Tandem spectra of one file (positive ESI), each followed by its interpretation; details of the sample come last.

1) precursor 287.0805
69.034:0.068 [C4H5O+]
81.070:0.066 [C6H9+]
97.005:0.101 [CH6O3P+]
99.080:0.057 [C6H11O+]
113.060:1.000 [C6H9O2+]
135.020:0.041 [C4H8O3P+]
177.067:0.815 [C7H14O3P+]
178.071:0.032
245.079:0.040
287.081:0.271 [precursor]
Annotation: Ion formula probably C9H21O6P2+. RT 2.5 min.
Possible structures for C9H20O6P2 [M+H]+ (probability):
- CCC1(COP(C)(=O)OC)COP(C)(=O)OC1 (24%)
- COP1(=O)OC(C)(P(=O)(OC)OC)CC1(C)C (3%)
- none of these (73%)

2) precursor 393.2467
57.070:0.009 [C4H9+]
71.085:0.011 [C5H11+]
149.023:0.058 [C8H5O3+]
150.027:0.034 [C4H5N3NaO2+]
167.034:0.006 [C8H7O4+]
195.102:0.014 [C11H15O3+]
361.147:0.006
375.181:0.006
393.248:1.000 [precursor]
Annotation: Tentatively N'-[6-[(6-amino-6-oxohexanoyl)amino]hexyl]hexanediamide, NC(=O)CCCCC(=O)NCCCCCCNC(=O)CCCCC(N)=O (C18H34N4O4, [M+Na]+). This ion alone may not settle the call. RT 2.5 min.

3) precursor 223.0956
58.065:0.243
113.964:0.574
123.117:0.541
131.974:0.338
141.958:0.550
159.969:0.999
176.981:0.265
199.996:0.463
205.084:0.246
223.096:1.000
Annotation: Ion formula probably C12H15O4+. This spectrum alone may not be enough to confirm it. Some main peaks are unassigned, so the spectrum may be mixed. RT 2.5 min.

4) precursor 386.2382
87.044:0.401 [C4H7O2+]
89.060:0.630 [C4H9O2+]
95.085:0.561 [C7H11+]
103.039:0.862 [C4H7O3+]
133.086:0.527 [C6H13O3+]
149.096:0.377 [C10H13O+]
207.138:0.646 [C13H19O2+]
322.248:0.657
340.259:1.000
341.180:0.646 [C14H29O9+ loss of C2H7N]
Annotation: Ion formula probably C16H36NO9+. RT 2.5 min.

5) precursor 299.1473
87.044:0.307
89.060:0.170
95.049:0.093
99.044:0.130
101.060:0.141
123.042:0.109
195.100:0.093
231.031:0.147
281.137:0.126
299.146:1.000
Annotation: Mass differences fit H2O to 281.137. Low-mass fragments fit 101.060 C5H9O2+, 99.044 C5H7O2+, 95.049 C6H7O+, 89.060 C4H9O2+, 87.044 C4H7O2+. Commonly read as 89.060 (polyethylene glycol unit), though other structures fit. No confident formula. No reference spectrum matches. RT 2.5 min.

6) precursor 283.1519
89.060:0.061 [C4H9O2+]
99.044:0.024 [C5H7O2+]
133.086:0.031 [C6H13O3+]
205.122:0.013 [C13H17O2+ loss of H7NaO3]
225.110:0.015 [C10H18NaO4+ loss of C3H6O]
239.149:0.012
247.132:0.019
265.141:0.197 [C13H22NaO4+ loss of H2O]
266.144:0.014
283.151:1.000 [precursor]
Annotation: Ion C13H24NaO5+, likely [M+Na]+ of C13H24O5; structure open. RT 2.5 min.

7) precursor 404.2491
85.028:0.046 [C4H5O2+]
87.044:1.000 [C4H7O2+]
89.060:0.196 [C4H9O2+]
113.060:0.106 [C6H9O2+]
123.117:0.066 [C9H15+]
131.070:0.148 [C6H11O3+]
133.086:0.105 [C6H13O3+]
175.096:0.088 [C8H15O4+]
207.138:0.049 [C13H19O2+]
351.200:0.069 [C16H31O8+ loss of 2 H2O + NH3]
Annotation: Ion formula probably C16H38NO10+. This ion alone may not settle the call. RT 2.5 min.

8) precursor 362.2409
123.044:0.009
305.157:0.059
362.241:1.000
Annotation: Composition C18H33N3NaO3+; not identified further. This ion alone may not settle the call. RT 2.5 min.

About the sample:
Source given for the study: built environment
Instrument: Q Exactive
Preparation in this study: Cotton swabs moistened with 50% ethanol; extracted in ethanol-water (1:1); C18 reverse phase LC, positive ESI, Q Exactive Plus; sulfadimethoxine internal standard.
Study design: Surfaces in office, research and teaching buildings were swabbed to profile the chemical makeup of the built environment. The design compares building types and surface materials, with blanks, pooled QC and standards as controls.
Sample metadata: material: linoleum surface swab; extract: 50% ethanol; method: C18 positive ESI Q Exactive Plus; surface location: floor_Lab; setting: research building
Study: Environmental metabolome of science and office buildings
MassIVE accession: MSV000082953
